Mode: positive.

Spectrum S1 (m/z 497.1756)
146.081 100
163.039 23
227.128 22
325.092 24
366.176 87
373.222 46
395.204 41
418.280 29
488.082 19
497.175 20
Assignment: Tentative composition C22H29N2O11+. This scan alone may not settle the call.

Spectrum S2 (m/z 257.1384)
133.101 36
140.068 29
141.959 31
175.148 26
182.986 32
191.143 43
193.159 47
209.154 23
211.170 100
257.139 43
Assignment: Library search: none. Formula: undetermined. By mass alone: 133.101 C10H13+.

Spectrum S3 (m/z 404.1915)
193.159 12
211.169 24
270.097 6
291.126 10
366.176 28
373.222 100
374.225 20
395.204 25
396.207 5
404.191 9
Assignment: Composition C18H30NO9+; not identified further. This ion alone may not settle the call. Some main peaks are unassigned, so the spectrum may be mixed.

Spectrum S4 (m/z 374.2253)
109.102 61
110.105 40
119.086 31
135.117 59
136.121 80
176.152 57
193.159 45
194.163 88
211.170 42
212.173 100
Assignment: Composition C19H33O7+; not identified further. What was isolated is the M+1 isotope of that ion.

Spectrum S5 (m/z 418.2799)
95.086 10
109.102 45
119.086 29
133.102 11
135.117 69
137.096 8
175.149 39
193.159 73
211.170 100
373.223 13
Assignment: Ion C21H40NO7+, likely [M+NH4]+ of C21H36O7; structure open. Estimated probability 0.89.
Fragment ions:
  373.223 C19H33O7+ loss of C2H7N
  211.170 C13H23O2+
  193.159 C13H21O+
  175.149 C13H19+
  137.096 C9H13O+
  135.117 C10H15+
  133.102 C10H13+
  119.086 C9H11+
  109.102 C8H13+
  95.086 C7H11+

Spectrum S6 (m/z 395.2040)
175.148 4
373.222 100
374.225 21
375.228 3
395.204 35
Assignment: Composition C19H32NaO7+; not identified further. This ion alone may not settle the call. Some main peaks are unassigned, so the spectrum may be mixed.

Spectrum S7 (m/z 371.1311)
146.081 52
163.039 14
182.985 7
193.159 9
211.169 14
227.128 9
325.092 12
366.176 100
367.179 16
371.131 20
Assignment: Composition C15H24NaO9+; not identified further. This ion alone may not settle the call. Some main peaks are unassigned, so the spectrum may be mixed.

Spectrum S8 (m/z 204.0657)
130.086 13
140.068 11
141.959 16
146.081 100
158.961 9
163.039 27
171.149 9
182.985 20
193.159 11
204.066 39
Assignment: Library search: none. Formula: undetermined.

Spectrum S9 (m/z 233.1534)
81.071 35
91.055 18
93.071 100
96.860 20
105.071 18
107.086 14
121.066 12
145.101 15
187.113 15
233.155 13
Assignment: Ion C15H21O2+, likely [M+H]+ of C15H20O2; structure open. Class: Prenol lipids. Estimated probability 0.80.
Fragment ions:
  233.155 precursor
  187.113 C13H15O+ loss of C2H6O
  145.101 C11H13+ loss of C4H8O2
  121.066 C8H9O+ loss of C7H12O
  107.086 C8H11+ loss of C7H10O2
  105.071 C8H9+ loss of C7H12O2
  93.071 C7H9+ loss of C8H12O2
  91.055 C7H7+ loss of C8H14O2
  81.071 C6H9+ loss of C9H12O2

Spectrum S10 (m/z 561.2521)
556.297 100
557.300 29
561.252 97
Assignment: Composition C24H42NaO13+; not identified further. This scan alone may not settle the call. Some main peaks are unassigned, so the spectrum may be mixed.

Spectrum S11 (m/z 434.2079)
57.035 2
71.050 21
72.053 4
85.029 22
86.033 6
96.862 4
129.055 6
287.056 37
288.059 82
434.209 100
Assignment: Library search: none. Formula: undetermined. By mass alone: 85.029 C4H5O2+, 71.050 C4H7O+.

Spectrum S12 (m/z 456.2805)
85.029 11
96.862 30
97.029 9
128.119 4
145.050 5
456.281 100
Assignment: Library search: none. Formula: undetermined. By mass alone: 97.029 C5H5O2+, 85.029 C4H5O2+.

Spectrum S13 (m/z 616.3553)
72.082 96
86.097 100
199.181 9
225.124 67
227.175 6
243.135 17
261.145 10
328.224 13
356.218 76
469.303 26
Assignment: Tentative composition C28H50N5O10+. This ion alone may not settle the call. Estimated probability 0.81.
Fragment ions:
  356.218 C17H30N3O5+
  328.224 C16H30N3O4+
  261.145 C11H21N2O5+
  243.135 C11H19N2O4+
  225.124 C11H17N2O3+
  199.181 C11H23N2O+
  86.097 C5H12N+
  72.082 C4H10N+

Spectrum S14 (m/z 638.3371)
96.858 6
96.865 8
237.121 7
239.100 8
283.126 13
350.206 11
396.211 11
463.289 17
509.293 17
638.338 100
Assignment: Tentative composition C28H49N5NaO10+. Estimated probability 0.83.
Fragment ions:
  638.338 precursor
  283.126 C8H19N4O7+
  239.100 C6H15N4O6+

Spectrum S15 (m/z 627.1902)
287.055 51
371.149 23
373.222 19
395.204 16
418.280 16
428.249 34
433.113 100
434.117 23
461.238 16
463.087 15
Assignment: Ion C26H36NaO16+, likely [M+Na]+ of C26H36O16; structure open. This scan alone may not settle the call. Estimated probability 0.83.
Fragment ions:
  463.087 C19H20NaO12+ loss of C7H16O4
  433.113 C19H22NaO10+ loss of C7H14O6
  395.204 C19H32NaO7+

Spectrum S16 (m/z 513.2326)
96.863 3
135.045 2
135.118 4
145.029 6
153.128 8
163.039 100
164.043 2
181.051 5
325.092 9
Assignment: Tentative composition C25H37O11+. This ion alone may not settle the call. Estimated probability 0.79.
Fragment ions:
  325.092 C15H17O8+ loss of C10H20O3
  181.051 C9H9O4+
  163.039 C9H7O3+
  153.128 C10H17O+
  145.029 C9H5O2+
  135.118 C10H15+

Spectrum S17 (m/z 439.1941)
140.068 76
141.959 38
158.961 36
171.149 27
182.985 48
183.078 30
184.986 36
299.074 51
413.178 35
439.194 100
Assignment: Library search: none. Formula: undetermined.

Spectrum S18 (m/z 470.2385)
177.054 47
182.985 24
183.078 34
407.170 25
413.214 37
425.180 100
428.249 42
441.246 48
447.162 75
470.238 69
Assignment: Composition C23H36NO9+; not identified further. This scan alone may not settle the call. Some main peaks are unassigned, so the spectrum may be mixed.

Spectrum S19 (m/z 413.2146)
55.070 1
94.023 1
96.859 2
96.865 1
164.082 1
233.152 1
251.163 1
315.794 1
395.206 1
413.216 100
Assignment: Composition C19H34NaO8+; not identified further. This ion alone may not settle the call.

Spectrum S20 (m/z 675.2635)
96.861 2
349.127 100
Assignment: Tentative composition C32H44NaO14+. Estimated probability 0.71.
Fragment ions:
  349.127 C16H22NaO7+

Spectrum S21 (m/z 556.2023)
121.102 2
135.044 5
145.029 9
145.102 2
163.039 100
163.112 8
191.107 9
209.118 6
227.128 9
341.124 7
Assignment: Ion C25H34NO13+, likely [M+NH4]+ of C25H30O13; structure open. Estimated probability 0.78.
Fragment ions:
  341.124 C16H21O8+
  227.128 C12H19O4+
  209.118 C12H17O3+
  191.107 C12H15O2+
  163.112 C11H15O+
  163.039 C9H7O3+
  145.029 C9H5O2+
  135.044 C8H7O2+

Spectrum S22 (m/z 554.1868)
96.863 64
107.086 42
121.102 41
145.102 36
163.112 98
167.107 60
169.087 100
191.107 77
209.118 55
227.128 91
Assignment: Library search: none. Candidate ion formulas, none certain: C25H32NO13+ (score 0.86, explains 94%). If right, neutral C25H28O13, [M+NH4]+. Under C25H32NO13+: assigned ions: 227.128 C12H19O4+, 209.118 C12H17O3+, 191.107 C12H15O2+, 169.087 C9H13O3+, 167.107 C10H15O2+, 163.112 C11H15O+, 145.102 C11H13+, 121.102 C9H13+, 107.086 C8H11+.

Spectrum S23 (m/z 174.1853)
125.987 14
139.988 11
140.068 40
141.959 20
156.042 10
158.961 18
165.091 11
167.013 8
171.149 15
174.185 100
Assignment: Tentative composition C10H24NO+. Some main peaks are unassigned, so the spectrum may be mixed.

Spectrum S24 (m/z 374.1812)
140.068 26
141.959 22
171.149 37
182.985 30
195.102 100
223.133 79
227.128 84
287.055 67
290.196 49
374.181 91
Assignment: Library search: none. Formula: undetermined.

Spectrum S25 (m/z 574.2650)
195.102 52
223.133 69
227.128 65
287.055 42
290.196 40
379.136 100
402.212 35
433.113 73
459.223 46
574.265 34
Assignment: Composition C30H40NO10+; not identified further. This scan alone may not settle the call. Estimated probability 0.97.
Fragment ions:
  574.265 precursor
  459.223 C22H35O10+ loss of C8H5N
  433.113 C21H21O10+ loss of C9H19N
  402.212 C19H32NO8+ loss of C11H8O2
  290.196 C14H28NO5+
  287.055 C15H11O6+
  227.128 C12H19O4+
  223.133 C13H19O3+
  195.102 C11H15O3+

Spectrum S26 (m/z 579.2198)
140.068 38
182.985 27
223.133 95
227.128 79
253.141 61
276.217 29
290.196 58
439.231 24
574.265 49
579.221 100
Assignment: Composition C30H36NaO10+; not identified further. This ion alone may not settle the call.

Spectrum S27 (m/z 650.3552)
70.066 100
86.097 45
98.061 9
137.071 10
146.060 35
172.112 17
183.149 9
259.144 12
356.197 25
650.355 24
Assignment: Tentative composition C35H48N5O7+. Estimated probability 0.74.
Fragment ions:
  650.355 precursor
  356.197 C20H26N3O3+
  259.144 C15H19N2O2+
  183.149 C10H19N2O+
  172.112 C12H14N+
  146.060 C9H8NO+
  137.071 C7H9N2O+
  98.061 C5H8NO+
  86.097 C5H12N+
  70.066 C4H8N+

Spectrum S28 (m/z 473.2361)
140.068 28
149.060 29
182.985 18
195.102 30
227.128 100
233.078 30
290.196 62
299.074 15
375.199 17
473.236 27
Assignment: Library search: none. Formula: undetermined.

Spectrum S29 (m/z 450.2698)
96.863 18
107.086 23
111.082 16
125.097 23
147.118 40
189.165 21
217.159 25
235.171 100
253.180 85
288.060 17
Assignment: Tentative composition C21H40NO9+. Estimated probability 0.75.
Fragment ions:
  253.180 C15H25O3+ loss of C6H15NO6
  235.171 C15H23O2+
  217.159 C15H21O+
  189.165 C14H21+
  147.118 C11H15+
  125.097 C8H13O+
  111.082 C7H11O+
  107.086 C8H11+

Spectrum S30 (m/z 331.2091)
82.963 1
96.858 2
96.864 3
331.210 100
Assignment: Composition C15H32NaO6+; not identified further. This ion alone may not settle the call.
